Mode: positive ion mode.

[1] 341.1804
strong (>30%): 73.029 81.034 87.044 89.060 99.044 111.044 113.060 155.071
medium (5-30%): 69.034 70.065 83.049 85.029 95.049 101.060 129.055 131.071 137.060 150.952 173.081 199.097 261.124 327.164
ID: Low-mass fragments fit 155.071 C8H11O3+, 113.060 C6H9O2+, 111.044 C6H7O2+, 99.044 C5H7O2+, 89.060 C4H9O2+, 87.044 C4H7O2+, 81.034 C5H5O+, 73.029 C3H5O2+. Commonly read as 89.060 (polyethylene glycol unit), though other structures fit. Formula: undetermined. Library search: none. Observed at 549 s.

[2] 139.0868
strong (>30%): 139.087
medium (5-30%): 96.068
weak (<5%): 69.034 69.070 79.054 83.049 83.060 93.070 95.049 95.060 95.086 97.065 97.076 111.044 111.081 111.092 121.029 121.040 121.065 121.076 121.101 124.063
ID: Ion C7H11N2O+, likely [M+H]+ of C7H10N2O; structure open. Observed at 605 s.

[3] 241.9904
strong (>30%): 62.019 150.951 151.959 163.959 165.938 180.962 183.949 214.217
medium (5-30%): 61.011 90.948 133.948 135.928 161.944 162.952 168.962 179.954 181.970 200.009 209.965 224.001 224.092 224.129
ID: Reads as inorganic or metal-containing ion. Observed at 569 s.

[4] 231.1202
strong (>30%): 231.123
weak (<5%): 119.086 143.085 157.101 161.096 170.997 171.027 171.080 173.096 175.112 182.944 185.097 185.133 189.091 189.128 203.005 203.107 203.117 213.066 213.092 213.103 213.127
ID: Best ion formula, uncertain: C9H20NaO5+. This ion alone may not settle the call. Observed at 604 s.

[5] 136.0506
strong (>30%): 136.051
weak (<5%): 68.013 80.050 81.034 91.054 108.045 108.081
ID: Ion C6H6N3O+, likely [M+H]+ of C6H5N3O; structure open. Observed at 559 s.
Possible structures for C6H5N3O [M+H]+ (probability): 4-Hydroxybenzotriazole, Oc1cccc2[nH]nnc12, p=0.12 | 1H-benzotriazol-5-ol, Oc1ccc2[nH]nnc2c1, p=0.06 | none of these, p=0.82

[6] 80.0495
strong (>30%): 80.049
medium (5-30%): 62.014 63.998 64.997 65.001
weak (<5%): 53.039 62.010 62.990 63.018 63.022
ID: Precursor loses NH3 to 63.022. Best ion formula, uncertain: C5H6N+. Observed at 558 s.

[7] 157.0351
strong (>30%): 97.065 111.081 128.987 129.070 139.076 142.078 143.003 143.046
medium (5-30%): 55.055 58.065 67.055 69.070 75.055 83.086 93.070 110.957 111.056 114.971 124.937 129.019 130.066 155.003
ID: Formula: undetermined. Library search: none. Observed at 594 s.

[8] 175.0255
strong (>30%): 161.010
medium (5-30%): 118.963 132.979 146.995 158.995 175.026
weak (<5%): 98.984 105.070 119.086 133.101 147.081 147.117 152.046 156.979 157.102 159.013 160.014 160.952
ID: Likely calcium adduct ion: CaC3H12O4Na+. Observed at 587 s.

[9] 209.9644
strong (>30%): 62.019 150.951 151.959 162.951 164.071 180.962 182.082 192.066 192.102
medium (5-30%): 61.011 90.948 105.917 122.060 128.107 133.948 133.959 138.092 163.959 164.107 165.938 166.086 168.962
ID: Reads as inorganic or metal-containing ion. Observed at 613 s.

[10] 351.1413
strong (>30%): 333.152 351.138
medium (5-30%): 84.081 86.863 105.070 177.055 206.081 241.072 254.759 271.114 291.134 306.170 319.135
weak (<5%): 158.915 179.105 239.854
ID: Ion formula C13H28KO8+; adduct and structure open. This ion alone may not settle the call. Observed at 615 s.

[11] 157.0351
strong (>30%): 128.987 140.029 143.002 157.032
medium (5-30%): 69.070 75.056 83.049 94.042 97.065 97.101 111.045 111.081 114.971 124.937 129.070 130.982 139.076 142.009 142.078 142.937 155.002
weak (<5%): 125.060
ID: Best ion formula, uncertain: C4H13O2S2+. This ion alone may not settle the call. Observed at 552 s.

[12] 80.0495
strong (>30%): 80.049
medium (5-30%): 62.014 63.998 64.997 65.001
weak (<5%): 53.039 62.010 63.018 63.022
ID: Precursor loses NH3 to 63.022. Best ion formula, uncertain: C5H6N+. Observed at 537 s.

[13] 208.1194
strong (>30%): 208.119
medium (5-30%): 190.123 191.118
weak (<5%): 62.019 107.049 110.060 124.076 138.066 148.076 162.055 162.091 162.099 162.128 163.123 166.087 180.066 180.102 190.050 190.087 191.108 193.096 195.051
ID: Best ion formula, uncertain: C9H14N5O+. This spectrum alone may not be enough to confirm it. Observed at 576 s.

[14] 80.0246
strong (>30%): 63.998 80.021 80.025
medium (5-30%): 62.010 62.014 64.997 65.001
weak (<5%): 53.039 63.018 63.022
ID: Precursor loses H2O to 62.014. Ion formula C2H7OS+; adduct and structure open. The selected precursor is its M+1 isotope peak. Observed at 600 s.

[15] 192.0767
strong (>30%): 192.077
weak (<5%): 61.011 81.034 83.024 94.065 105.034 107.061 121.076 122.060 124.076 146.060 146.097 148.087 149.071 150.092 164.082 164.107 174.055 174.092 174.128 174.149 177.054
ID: Precursor loses CO to 164.082, HNCO to 149.071, CO2 to 148.087. Ion C9H10N3O2+, likely [M+H]+ of C9H9N3O2; structure open. Observed at 607 s.
Possible structures for C9H9N3O2 [M+H]+ (probability): 5-methyl-5-pyridin-4-ylimidazolidine-2,4-dione, CC1(c2ccncc2)NC(=O)NC1=O, p=0.08 | 2,3-dimethoxypyrido[2,3-b]pyrazine, COc1nc2cccnc2nc1OC, p=0.03 | none of these, p=0.89

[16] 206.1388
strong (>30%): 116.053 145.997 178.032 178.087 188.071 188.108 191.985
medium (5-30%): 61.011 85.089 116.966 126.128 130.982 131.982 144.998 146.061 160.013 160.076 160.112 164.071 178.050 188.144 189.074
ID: Best ion formula, uncertain: C9H20NO4+. This scan alone may not settle the call. Observed at 600 s.

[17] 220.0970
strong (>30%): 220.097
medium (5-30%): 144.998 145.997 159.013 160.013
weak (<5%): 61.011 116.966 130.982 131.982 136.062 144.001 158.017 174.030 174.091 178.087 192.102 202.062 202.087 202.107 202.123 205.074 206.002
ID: Precursor loses H2O to 202.087. Fragment formulas: 202.087 C12H12NO2+, 174.091 C11H12NO+. Best ion formula, uncertain: C12H14NO3+. Observed at 575 s.

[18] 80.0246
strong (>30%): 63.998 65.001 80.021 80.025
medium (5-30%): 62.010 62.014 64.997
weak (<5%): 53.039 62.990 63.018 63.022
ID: Precursor loses H2O to 62.014. Ion formula C2H7OS+; adduct and structure open. The selected precursor is its M+1 isotope peak. Observed at 558 s.

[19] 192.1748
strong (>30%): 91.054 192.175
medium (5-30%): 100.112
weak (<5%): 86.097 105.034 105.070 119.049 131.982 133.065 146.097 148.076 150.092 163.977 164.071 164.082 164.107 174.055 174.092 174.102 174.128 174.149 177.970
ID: Best ion formula, uncertain: C13H22N+. This spectrum alone may not be enough to confirm it. Observed at 549 s.

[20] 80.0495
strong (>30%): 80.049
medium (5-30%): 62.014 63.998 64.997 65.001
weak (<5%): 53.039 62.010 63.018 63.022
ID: Precursor loses NH3 to 63.022. Best ion formula, uncertain: C5H6N+. Observed at 601 s.

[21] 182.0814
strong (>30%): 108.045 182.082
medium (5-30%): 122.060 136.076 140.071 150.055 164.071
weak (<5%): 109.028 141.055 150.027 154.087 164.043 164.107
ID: Precursor loses H2O to 164.071, C2H2O to 140.071. Tentatively N-(4-hydroxy-3-methoxyphenyl)acetamide, COc1cc(NC(C)=O)ccc1O (C9H11NO3, [M+H]+). Observed at 585 s.
Possible structures for C9H11NO3 [M+H]+ (probability): N-(4-hydroxy-3-methoxyphenyl)acetamide, COc1cc(NC(C)=O)ccc1O, p=0.52 | N-(3-hydroxy-4-methoxyphenyl)acetamide, COc1ccc(NC(C)=O)cc1O, p=0.09 | none of these, p=0.39

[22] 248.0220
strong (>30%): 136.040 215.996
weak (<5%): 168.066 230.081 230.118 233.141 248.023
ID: Precursor loses CH4O to 215.996. Candidate ion formulas, none certain: C8H10NO6S+ (score 0.73, explains 81%); C11H7ClN3O2+ (score 0.25, explains 76%). The first would be C8H9NO6S as [M+H]+. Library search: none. Observed at 601 s.

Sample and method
Mass spectrometer: Q Exactive HF
Setting: river, Luxembourg monitoring
Extract: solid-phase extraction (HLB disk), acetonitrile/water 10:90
Method: LC-HRMS Q Exactive HF, positive mode
Material: river surface water
Project: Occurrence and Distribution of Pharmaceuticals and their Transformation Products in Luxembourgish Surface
